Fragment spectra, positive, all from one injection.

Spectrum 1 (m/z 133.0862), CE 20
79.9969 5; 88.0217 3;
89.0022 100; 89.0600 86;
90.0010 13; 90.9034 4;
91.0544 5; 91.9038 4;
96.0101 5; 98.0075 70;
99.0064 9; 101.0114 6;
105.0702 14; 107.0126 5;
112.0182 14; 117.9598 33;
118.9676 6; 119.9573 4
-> Tentative composition C6H13O3+. Possibly formed in the source. Much of the strong signal is not assigned to this ion.

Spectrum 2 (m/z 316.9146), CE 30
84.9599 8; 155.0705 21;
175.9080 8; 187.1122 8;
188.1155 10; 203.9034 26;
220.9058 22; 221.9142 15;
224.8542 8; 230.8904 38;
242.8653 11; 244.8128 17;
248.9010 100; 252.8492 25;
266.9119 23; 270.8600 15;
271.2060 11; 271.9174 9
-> Reads as inorganic or metal-containing ion.

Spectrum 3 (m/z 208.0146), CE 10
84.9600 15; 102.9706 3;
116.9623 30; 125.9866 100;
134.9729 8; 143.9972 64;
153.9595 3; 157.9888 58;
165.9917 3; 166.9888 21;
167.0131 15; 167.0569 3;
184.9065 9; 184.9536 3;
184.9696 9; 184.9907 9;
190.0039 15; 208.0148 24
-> Reads as inorganic or metal-containing ion.

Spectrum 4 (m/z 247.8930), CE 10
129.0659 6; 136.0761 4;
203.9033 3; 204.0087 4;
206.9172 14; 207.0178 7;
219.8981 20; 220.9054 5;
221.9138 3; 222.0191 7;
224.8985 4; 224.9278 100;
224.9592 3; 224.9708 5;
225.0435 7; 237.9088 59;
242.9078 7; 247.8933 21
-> Reads as inorganic or metal-containing ion.

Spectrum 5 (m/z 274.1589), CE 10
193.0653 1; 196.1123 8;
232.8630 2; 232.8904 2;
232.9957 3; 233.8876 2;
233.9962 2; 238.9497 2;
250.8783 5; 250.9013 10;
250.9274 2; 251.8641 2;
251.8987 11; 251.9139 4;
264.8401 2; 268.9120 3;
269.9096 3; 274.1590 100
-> Composition C20H20N+; not identified further. A better scan would help confirm this.

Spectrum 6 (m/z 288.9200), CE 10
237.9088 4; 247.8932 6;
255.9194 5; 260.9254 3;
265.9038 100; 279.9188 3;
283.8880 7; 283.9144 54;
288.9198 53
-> Reads as inorganic or metal-containing ion.

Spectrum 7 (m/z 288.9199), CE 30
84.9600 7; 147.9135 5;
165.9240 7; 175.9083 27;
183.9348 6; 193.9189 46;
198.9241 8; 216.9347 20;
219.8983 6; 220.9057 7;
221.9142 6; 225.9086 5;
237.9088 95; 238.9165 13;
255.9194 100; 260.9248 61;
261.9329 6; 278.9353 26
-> Reads as inorganic or metal-containing ion.

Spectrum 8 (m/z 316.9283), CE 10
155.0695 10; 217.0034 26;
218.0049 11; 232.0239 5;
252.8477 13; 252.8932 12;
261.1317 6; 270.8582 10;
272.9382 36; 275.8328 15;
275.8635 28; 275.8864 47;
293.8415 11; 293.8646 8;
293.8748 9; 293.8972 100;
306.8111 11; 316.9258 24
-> Reads as inorganic or metal-containing ion.

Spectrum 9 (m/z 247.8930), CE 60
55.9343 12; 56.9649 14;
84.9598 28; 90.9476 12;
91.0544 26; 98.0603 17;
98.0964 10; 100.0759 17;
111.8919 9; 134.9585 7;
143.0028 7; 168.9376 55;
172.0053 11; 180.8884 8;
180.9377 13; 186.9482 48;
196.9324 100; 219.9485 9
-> Reads as inorganic or metal-containing ion.

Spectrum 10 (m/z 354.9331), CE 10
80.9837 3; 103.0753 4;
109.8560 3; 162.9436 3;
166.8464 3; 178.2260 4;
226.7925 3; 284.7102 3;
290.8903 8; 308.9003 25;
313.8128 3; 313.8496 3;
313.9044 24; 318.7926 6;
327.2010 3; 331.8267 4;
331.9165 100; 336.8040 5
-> Reads as inorganic or metal-containing ion.

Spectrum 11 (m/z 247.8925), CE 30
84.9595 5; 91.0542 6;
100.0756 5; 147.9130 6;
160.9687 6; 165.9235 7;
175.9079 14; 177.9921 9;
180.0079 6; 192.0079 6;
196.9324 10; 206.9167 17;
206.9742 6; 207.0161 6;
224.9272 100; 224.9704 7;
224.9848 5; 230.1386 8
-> Reads as inorganic or metal-containing ion.

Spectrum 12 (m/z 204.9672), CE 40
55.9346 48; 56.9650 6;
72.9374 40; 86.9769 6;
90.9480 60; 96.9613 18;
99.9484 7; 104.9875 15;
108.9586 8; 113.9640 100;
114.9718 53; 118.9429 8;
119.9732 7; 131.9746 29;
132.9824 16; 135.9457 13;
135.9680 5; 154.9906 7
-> Reads as inorganic or metal-containing ion.

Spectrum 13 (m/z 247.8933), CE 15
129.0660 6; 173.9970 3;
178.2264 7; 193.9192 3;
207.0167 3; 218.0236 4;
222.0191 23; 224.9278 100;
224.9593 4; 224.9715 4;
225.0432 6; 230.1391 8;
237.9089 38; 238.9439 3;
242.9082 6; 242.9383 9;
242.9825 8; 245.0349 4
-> Reads as inorganic or metal-containing ion.

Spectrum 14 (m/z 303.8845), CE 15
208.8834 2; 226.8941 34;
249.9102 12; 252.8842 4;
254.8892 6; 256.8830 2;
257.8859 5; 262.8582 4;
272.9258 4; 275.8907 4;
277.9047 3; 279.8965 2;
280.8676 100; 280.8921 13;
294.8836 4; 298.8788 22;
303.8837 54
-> Reads as inorganic or metal-containing ion.

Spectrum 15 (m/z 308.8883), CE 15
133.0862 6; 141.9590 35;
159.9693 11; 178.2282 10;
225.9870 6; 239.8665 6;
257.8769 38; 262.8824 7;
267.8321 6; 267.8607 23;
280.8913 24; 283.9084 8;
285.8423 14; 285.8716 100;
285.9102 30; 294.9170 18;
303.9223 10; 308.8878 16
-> Reads as inorganic or metal-containing ion.

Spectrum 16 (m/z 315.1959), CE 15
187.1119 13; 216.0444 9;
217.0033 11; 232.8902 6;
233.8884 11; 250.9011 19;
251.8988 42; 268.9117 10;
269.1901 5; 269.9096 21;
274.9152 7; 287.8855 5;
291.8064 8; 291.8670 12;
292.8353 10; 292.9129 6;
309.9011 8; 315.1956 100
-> Composition C20H27O3+; not identified further. A better scan would help confirm this. Much of the strong signal is not assigned to this ion.

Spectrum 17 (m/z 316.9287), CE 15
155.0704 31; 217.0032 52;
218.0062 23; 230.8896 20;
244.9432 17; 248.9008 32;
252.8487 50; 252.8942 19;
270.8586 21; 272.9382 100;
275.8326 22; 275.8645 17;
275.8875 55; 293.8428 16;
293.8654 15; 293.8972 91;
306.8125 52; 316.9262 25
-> Reads as inorganic or metal-containing ion.

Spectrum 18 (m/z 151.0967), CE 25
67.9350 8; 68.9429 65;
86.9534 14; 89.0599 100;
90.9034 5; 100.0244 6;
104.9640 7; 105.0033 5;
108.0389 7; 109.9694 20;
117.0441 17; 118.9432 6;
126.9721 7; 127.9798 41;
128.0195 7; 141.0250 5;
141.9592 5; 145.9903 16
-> Likely formula C6H14O4 ([M+H]+, ion C6H15O4+). Much of the strong signal is not assigned to this ion.

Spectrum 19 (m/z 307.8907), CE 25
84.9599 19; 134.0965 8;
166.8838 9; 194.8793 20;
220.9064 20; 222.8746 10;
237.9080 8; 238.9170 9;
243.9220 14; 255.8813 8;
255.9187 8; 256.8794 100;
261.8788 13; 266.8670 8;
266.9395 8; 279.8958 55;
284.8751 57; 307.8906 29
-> Precursor loses CO to 279.8958. No confident formula. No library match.

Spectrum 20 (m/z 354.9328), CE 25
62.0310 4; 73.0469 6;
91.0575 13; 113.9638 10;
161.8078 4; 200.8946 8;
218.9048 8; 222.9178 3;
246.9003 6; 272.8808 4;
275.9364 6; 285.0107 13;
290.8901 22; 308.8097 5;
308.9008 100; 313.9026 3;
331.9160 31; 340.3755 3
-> Reads as inorganic or metal-containing ion.

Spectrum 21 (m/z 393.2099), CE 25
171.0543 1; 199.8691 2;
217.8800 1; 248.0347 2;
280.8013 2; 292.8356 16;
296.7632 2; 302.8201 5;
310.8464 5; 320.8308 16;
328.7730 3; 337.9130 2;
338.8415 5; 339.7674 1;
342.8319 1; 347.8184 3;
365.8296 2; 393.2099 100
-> Tentative composition C16H34NaO9+. This ion alone may not settle the call.

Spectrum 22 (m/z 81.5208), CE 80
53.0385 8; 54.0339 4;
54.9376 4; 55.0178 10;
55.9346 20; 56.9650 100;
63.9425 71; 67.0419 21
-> No confident formula. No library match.

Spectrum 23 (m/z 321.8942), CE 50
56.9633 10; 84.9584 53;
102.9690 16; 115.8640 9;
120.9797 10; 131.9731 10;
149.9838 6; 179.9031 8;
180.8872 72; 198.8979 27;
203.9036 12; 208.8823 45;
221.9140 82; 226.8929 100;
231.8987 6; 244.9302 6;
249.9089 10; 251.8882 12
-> Reads as inorganic or metal-containing ion.

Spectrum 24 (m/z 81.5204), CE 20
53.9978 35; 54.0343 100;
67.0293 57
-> No confident formula. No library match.

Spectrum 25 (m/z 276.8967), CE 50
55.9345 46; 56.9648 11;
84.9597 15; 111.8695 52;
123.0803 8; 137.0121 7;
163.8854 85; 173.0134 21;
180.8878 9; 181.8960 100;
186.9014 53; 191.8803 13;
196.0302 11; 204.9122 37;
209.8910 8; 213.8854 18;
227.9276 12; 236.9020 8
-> Reads as inorganic or metal-containing ion.

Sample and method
Study organism: Homo sapiens
Study: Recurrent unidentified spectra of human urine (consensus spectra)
